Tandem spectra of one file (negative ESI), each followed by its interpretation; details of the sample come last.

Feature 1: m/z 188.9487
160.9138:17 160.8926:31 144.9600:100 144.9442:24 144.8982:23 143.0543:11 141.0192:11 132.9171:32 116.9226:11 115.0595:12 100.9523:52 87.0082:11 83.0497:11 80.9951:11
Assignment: Likely inorganic or metal-containing ion. Estimated probability 0.80. The spectrum may be mixed. RT 1.9 min. CE 40.

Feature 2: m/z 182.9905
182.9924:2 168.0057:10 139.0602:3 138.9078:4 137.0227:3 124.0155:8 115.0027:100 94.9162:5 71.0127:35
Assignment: No annotation. RT 1.9 min. CE 40.

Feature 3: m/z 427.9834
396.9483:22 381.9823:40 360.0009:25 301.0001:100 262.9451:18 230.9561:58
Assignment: Likely inorganic or metal-containing ion. Estimated probability 0.65. RT 2.0 min. CE 40.

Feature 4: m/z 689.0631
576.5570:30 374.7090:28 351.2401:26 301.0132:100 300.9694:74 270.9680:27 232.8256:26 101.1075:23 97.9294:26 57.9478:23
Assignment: Likely inorganic or metal-containing ion. Estimated probability 0.65. RT 2.0 min. CE 40.

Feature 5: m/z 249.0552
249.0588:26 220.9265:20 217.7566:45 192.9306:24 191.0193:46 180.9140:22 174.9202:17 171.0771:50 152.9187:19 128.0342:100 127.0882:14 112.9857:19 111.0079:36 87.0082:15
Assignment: C8H13N2O5S-; most likely C8H14N2O5S as [M-H]-. No structure assigned. The spectrum may be mixed. RT 2.0 min. CE 40.

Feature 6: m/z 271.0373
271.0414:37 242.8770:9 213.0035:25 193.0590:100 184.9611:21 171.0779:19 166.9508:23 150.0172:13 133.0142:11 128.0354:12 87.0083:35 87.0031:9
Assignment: The ion is C8H12N2NaO5S-. This ion alone may not settle the call. RT 2.1 min. CE 40.

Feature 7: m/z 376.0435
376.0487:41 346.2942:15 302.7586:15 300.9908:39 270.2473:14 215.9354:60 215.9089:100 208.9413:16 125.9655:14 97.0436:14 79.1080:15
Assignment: Ion formula probably C10H15N3NaO9S-. This ion alone may not settle the call. Some main peaks are unassigned, so the spectrum may be mixed. RT 2.2 min. CE 40.

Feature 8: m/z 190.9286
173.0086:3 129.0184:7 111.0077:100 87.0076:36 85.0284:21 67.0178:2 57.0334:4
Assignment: No annotation. The spectrum may be mixed. RT 2.2 min. CE 40.

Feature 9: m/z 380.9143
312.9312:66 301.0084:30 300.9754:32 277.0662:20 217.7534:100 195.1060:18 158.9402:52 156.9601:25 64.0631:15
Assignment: Likely inorganic or metal-containing ion. Estimated probability 0.65. RT 2.2 min. CE 40.

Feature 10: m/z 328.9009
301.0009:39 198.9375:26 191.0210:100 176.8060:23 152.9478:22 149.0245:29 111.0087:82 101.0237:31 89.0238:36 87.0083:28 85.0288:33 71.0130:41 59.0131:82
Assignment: Unassigned. The spectrum may be mixed. RT 2.2 min. CE 40.

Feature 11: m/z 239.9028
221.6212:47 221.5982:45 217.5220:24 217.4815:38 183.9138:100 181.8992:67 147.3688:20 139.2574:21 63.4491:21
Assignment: Likely inorganic or metal-containing ion. This scan alone may not settle the call. Estimated probability 0.78. RT 2.2 min. CE 40.

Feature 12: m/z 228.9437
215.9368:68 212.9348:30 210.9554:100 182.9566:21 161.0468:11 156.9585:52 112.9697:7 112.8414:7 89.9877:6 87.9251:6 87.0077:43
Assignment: Ion formula probably C7H6BrN2S-. Some main peaks are unassigned, so the spectrum may be mixed. The spectrum may be mixed. RT 2.2 min. CE 40.

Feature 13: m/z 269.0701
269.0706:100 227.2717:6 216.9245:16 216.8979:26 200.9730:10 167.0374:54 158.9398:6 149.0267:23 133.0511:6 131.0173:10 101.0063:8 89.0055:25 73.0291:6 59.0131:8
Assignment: Precursor loses C6H12O6 to 89.0055. RT 2.3 min. CE 40.

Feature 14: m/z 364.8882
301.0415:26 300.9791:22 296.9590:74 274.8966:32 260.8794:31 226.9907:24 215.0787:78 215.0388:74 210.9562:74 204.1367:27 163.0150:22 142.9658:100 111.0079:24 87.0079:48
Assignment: Unknown. The spectrum may be mixed. RT 2.3 min. CE 40.

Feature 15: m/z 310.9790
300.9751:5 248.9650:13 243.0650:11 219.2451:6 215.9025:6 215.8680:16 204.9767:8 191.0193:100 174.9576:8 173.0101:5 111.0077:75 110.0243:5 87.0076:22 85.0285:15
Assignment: No confident match or formula. The spectrum may be mixed. RT 2.3 min. CE 40.

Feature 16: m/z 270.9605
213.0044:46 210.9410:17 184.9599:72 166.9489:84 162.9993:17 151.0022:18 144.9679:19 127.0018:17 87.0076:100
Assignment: Unknown. RT 2.3 min. CE 40.

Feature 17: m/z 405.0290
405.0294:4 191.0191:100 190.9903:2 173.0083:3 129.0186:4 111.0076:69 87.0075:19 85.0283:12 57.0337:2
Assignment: Ranked ion formulas (unconfirmed): C18H13O9S-, score 0.76. The first would be C18H14O9S as [M-H]-. Assuming C18H13O9S-: fragments: 191.0191 C6H7O7-, 129.0186 C5H5O4-, 111.0076 C5H3O3-, 87.0075 C3H3O3-, 85.0283 C4H5O2-. RT 2.3 min. CE 40.

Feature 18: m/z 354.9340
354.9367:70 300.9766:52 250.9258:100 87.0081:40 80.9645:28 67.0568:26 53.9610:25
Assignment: Likely inorganic or metal-containing ion. Estimated probability 0.65. RT 2.3 min. CE 40.

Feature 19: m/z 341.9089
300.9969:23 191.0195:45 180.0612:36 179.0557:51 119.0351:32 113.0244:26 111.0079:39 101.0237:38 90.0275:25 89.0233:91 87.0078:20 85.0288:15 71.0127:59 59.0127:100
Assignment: No confident match or formula. The spectrum may be mixed. RT 2.3 min. CE 40.

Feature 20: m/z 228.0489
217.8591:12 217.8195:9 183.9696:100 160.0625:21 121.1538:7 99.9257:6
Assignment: Likely inorganic or metal-containing ion. Estimated probability 0.65. The spectrum may be mixed. RT 2.3 min. CE 40.

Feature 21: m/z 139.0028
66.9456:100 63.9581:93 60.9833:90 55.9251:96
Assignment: Likely inorganic or metal-containing ion. Estimated probability 0.65. The spectrum may be mixed. RT 2.4 min. CE 40.

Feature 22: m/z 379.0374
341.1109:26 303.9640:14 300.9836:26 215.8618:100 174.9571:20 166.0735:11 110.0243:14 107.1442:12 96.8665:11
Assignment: Likely inorganic or metal-containing ion. Estimated probability 0.65. The spectrum may be mixed. RT 2.4 min. CE 40.

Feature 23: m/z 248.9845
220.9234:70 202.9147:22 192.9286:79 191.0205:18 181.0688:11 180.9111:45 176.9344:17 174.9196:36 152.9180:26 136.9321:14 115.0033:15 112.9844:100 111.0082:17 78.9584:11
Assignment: Likely inorganic or metal-containing ion. Estimated probability 0.80. The spectrum may be mixed. RT 2.4 min. CE 40.

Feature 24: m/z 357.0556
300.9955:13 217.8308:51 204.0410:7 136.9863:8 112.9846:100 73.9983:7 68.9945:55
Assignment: Likely inorganic or metal-containing ion. Estimated probability 0.80. RT 2.5 min. CE 40.

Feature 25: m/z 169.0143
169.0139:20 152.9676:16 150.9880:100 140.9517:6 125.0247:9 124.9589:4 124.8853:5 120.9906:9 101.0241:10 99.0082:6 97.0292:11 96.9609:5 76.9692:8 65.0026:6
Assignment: Not annotated. The spectrum may be mixed. RT 2.5 min. CE 40.

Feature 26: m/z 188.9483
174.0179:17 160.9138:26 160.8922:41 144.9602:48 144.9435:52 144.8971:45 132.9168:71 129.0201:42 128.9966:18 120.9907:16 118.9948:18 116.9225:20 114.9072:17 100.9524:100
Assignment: Likely inorganic or metal-containing ion. Estimated probability 0.80. The spectrum may be mixed. RT 2.5 min. CE 40.

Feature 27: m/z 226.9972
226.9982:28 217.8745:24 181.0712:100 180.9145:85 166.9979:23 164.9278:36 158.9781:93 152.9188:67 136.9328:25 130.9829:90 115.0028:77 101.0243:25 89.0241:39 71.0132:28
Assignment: Likely inorganic or metal-containing ion. Estimated probability 0.80. The spectrum may be mixed. RT 2.6 min. CE 40.

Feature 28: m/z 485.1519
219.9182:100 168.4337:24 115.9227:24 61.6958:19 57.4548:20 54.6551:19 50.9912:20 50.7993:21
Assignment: Ion formula probably C18H29O15-. This scan alone may not settle the call. Some main peaks are unassigned, so the spectrum may be mixed. RT 2.6 min. CE 40.

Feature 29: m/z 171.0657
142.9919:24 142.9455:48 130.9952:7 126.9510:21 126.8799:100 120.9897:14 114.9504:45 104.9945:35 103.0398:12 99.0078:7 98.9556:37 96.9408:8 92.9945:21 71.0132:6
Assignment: No confident match or formula. The spectrum may be mixed. RT 2.7 min. CE 40.

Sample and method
Organism: Triticum aestivum
Mass spectrometer: Thermo Q Exactive HF-X Orbitrap
Preparation in this study: Grains (100 mg) ground in liquid nitrogen, extracted with 80% methanol, diluted to 53% methanol. Hypersil Gold C18 column, 12-min gradient, Q Exactive HF-X, positive and negative polarity.
Study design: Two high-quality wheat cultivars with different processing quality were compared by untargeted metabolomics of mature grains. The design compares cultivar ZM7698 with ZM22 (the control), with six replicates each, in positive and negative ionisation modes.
Strain: Zhengmai 7698
Extract: 80% methanol
Material: grain
Method: negative polarity, C18
Study: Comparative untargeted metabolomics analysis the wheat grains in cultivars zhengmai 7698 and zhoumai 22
